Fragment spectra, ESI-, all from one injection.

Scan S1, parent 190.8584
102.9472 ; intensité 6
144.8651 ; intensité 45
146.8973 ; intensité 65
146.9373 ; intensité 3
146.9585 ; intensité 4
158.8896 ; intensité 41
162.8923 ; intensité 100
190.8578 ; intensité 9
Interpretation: Likely inorganic or metal-containing ion. Estimated probability 0.80. The spectrum may be mixed. Retention time: 1594 s. CE 21.5.

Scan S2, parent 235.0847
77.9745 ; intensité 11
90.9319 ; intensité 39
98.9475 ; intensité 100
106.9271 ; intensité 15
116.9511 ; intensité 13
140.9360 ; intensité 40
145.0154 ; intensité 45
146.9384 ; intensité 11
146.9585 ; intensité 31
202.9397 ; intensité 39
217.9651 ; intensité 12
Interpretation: Likely inorganic or metal-containing ion. A better scan would help confirm this. Estimated probability 0.78. Retention time: 1595 s. CE 21.5.

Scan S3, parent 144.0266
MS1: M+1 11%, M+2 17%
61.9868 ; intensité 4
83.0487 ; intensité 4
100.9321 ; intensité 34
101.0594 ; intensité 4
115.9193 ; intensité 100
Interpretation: Likely inorganic or metal-containing ion. Estimated probability 0.80. Retention time: 1595 s. CE 21.5.

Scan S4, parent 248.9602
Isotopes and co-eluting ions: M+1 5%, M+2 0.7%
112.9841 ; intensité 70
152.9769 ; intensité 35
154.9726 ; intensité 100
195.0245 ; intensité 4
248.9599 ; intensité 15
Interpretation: Likely inorganic or metal-containing ion. Estimated probability 0.80. Retention time: 1596 s. CE 21.5.

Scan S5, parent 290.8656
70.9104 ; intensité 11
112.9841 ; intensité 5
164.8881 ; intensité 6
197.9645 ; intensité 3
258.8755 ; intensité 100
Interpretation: Likely inorganic or metal-containing ion. A better scan would help confirm this. Estimated probability 0.78. Retention time: 1596 s. CE 21.5.

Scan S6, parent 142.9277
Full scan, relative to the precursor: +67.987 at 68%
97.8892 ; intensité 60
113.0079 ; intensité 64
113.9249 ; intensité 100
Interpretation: Likely inorganic or metal-containing ion. A better scan would help confirm this. Estimated probability 0.78. Retention time: 1596 s. CE 21.5.

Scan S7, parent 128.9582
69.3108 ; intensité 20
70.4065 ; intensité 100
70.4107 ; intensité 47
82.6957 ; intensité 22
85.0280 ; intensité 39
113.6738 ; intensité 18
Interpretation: Likely inorganic or metal-containing ion. A better scan would help confirm this. Estimated probability 0.78. The spectrum may be mixed. Retention time: 1596 s. CE 21.5.

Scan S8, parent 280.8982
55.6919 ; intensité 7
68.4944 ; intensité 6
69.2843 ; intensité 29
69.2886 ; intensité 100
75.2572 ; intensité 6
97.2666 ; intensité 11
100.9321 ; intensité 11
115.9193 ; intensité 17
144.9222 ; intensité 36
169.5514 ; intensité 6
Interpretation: Likely inorganic or metal-containing ion. Estimated probability 0.80. Retention time: 1597 s. CE 21.5.

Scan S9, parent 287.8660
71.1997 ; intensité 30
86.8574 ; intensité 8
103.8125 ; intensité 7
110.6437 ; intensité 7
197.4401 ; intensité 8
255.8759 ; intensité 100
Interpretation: Likely inorganic or metal-containing ion. A better scan would help confirm this. Estimated probability 0.78. Retention time: 1597 s. CE 21.5.

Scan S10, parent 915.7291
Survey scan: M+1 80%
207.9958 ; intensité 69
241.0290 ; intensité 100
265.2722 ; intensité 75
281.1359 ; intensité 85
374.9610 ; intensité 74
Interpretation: Ion formula probably C56H99O9-. A better scan would help confirm this. Much of the strong signal is not assigned to this ion. Retention time: 1598 s. CE 21.5.

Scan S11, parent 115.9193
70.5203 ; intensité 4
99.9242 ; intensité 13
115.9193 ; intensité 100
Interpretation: Likely inorganic or metal-containing ion. A better scan would help confirm this. Estimated probability 0.78. Retention time: 1601 s. CE 21.5.

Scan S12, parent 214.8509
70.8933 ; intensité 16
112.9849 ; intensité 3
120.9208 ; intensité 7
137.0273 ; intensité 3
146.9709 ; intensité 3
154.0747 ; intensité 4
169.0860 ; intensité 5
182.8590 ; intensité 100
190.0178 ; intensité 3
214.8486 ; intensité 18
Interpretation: Likely inorganic or metal-containing ion. A better scan would help confirm this. Estimated probability 0.78. The spectrum may be mixed. Retention time: 1603 s. CE 21.5.

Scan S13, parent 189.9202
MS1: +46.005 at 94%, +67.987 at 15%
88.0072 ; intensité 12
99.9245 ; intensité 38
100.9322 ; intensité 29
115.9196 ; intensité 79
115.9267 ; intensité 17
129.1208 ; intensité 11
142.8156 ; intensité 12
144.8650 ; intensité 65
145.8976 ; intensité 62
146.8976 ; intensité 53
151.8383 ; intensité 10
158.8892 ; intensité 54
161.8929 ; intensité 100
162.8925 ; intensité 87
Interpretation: Likely inorganic or metal-containing ion. Estimated probability 0.80. Retention time: 1604 s. CE 21.5.

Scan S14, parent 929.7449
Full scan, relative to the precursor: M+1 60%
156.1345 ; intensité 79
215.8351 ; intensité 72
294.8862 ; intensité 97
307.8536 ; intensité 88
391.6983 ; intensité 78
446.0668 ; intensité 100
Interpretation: Ion formula probably C57H101O9-. A better scan would help confirm this. Much of the strong signal is not assigned to this ion. Retention time: 1604 s. CE 21.5.

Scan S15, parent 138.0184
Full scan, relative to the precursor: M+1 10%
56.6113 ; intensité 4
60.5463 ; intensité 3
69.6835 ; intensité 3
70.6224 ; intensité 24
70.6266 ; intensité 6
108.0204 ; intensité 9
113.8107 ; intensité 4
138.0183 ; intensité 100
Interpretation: Likely inorganic or metal-containing ion. A better scan would help confirm this. Estimated probability 0.78. Retention time: 1605 s. CE 21.5.

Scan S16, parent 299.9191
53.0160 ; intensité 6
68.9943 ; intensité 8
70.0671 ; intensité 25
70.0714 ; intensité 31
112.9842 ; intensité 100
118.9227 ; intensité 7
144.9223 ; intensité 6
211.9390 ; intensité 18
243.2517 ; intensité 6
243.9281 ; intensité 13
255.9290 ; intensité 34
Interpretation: Likely inorganic or metal-containing ion. Estimated probability 0.80. Retention time: 1605 s. CE 21.5.

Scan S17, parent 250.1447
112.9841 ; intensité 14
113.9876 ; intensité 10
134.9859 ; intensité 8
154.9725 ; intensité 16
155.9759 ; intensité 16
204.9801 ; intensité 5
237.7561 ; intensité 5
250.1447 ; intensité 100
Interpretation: Likely inorganic or metal-containing ion. Estimated probability 0.80. Retention time: 1605 s. CE 21.5.

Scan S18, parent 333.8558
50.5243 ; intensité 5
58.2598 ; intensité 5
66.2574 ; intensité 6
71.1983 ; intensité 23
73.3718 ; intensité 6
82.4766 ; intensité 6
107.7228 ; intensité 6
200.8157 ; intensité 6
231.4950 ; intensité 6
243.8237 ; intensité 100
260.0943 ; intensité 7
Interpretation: Likely inorganic or metal-containing ion. A better scan would help confirm this. Estimated probability 0.78. Retention time: 1605 s. CE 21.5.

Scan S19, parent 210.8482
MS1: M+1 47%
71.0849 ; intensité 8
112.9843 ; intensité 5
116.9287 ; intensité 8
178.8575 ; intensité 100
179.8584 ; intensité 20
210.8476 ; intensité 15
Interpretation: Likely inorganic or metal-containing ion. Estimated probability 0.80. Retention time: 1605 s. CE 21.5.

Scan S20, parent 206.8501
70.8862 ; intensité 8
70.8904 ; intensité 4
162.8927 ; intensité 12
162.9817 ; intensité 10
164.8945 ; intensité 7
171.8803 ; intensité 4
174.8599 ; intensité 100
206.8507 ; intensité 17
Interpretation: Likely inorganic or metal-containing ion. Estimated probability 0.80. Retention time: 1606 s. CE 21.5.

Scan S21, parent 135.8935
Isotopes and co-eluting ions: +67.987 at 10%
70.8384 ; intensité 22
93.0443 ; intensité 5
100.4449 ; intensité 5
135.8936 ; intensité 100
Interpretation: Likely inorganic or metal-containing ion. A better scan would help confirm this. Estimated probability 0.78. Retention time: 1606 s. CE 21.5.

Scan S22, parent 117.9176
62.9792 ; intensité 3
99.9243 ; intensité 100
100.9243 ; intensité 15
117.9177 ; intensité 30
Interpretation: Likely inorganic or metal-containing ion. A better scan would help confirm this. Estimated probability 0.78. The spectrum may be mixed. Retention time: 1607 s. CE 21.5.

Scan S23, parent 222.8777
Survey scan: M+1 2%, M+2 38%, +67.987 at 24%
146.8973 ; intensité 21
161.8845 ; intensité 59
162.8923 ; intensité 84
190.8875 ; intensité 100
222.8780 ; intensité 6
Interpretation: Likely inorganic or metal-containing ion. Estimated probability 0.80. Retention time: 1607 s. CE 21.5.

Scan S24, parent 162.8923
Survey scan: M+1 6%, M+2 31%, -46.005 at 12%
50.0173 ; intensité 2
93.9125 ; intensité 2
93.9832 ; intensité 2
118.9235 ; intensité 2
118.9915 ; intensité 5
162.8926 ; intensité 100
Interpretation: Likely inorganic or metal-containing ion. A better scan would help confirm this. Estimated probability 0.78. Retention time: 1608 s. CE 21.5.

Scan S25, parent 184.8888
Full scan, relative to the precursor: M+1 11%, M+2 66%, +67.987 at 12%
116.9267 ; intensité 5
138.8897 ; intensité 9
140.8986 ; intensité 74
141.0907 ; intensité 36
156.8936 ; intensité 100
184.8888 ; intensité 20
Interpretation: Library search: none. No formula scored well. Precursor loses CO to 156.8936, CO2 to 140.8986. Retention time: 1608 s. CE 21.5.

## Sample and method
Sample origin: Solanum lycopersicum
Instrument: Thermo Q Exactive Plus Orbitrap
Material: roots
Treatment: hypoxia (48 h waterlogging)
Method: C30 reversed phase, negative mode
Extract: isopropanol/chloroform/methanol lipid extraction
Strain: Moneymaker
Sample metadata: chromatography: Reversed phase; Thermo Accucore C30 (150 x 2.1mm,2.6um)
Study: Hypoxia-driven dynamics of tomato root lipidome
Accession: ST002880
